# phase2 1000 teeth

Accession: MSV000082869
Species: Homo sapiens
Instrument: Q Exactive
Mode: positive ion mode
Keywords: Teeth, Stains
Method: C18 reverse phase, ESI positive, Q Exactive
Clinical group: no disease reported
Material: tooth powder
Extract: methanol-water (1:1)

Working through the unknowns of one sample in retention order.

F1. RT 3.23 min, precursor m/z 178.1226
178.123 : 100 precursor; 150.127 : 1 C10H16N+ loss of CO; 150.091 : 2 C9H12NO+ loss of C2H4; 136.112 : 3 C9H14N+ loss of C2H2O; 136.076 : 6 C8H10NO+ loss of C3H6; 133.102 : 2 C10H13+ loss of CH3NO; 122.096 : 1 C8H12N+ loss of C3H4O; 122.060 : 4 C7H8NO+ loss of C4H8; 119.049 : 19 C8H7O+ loss of C3H9N; 108.044 : 3 C6H6NO+ loss of C5H10;
105.070 : 1 C8H9+ loss of C3H7NO; 95.086 : 1 C7H11+ loss of C4H5NO; 91.054 : 14 C7H7+ loss of C4H9NO; 88.022 : 8
Call: Likely formula C11H15NO ([M+H]+, ion C11H16NO+).

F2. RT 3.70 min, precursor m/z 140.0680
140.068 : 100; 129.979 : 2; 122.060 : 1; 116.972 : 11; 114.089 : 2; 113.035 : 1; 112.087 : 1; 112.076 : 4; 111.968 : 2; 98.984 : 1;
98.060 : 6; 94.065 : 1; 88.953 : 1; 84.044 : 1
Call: Likely inorganic or metal-containing ion. A better scan would help confirm this.

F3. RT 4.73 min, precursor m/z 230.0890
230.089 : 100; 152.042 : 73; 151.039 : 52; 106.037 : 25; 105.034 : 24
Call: The ion is C14H13O3+. The selected precursor is its M+1 isotope peak.

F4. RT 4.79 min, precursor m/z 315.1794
283.154 : 15 C15H23O5+ loss of CH4O; 279.230 : 16; 251.128 : 15 C14H19O4+ loss of C2H8O2; 223.133 : 82 C13H19O3+ loss of C3H8O3; 191.106 : 23; 182.117 : 16; 163.112 : 22 C11H15O+; 149.060 : 100 C9H9O2+; 135.117 : 16 C10H15+; 121.101 : 10 C9H13+;
109.101 : 16 C8H13+; 105.034 : 24 C7H5O+; 95.086 : 13 C7H11+; 81.070 : 12 C6H9+
Call: Likely formula C16H26O6 ([M+H]+, ion C16H27O6+).

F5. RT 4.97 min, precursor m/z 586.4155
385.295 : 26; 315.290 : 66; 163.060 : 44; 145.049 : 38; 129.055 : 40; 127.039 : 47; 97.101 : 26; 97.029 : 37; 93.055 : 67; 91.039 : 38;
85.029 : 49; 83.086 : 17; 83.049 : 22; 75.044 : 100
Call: Tentative formulas, best first: C28H60NO11+ (score 0.35, explains 93%). Low-mass fragments fit 129.055 C6H9O3+, 127.039 C6H7O3+, 97.101 C7H13+, 97.029 C5H5O2+, 93.055 C3H9O3+, 91.039 C3H7O3+, 85.029 C4H5O2+, 83.086 C6H11+, 83.049 C5H7O+, 75.044 C3H7O2+.

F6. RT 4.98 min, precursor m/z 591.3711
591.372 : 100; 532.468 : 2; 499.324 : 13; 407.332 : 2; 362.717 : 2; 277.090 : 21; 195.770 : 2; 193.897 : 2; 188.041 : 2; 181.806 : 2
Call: Tentative formulas, best first: C34H55O6S+ (score 0.14, explains 53%).

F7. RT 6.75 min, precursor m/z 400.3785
400.379 : 100 precursor; 372.027 : 25; 337.309 : 23 C22H41O2+ loss of C2H9NO; 311.295 : 30 C20H39O2+ loss of C4H11NO; 151.148 : 33 C11H19+; 123.117 : 41 C9H15+; 123.080 : 25 C8H11O+; 113.060 : 86 C6H9O2+; 111.117 : 31 C8H15+; 109.101 : 93 C8H13+;
97.101 : 52 C7H13+; 95.086 : 36 C7H11+; 83.086 : 40 C6H11+; 81.070 : 23 C6H9+
Call: Ion formula probably C24H50NO3+.

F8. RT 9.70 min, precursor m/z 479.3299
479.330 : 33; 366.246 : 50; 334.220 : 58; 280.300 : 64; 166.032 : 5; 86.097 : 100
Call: Tentative formulas, best first: C27H47N2O3S+ (score 0.71, explains 100%). Top candidate: [M+H]+ of C27H46N2O3S. If C27H47N2O3S+: main product ions: 366.246 C21H36NO2S+, 334.220 C20H32NOS+, 280.300 C19H38N+, 166.032 C8H8NOS+, 86.097 C5H12N+.
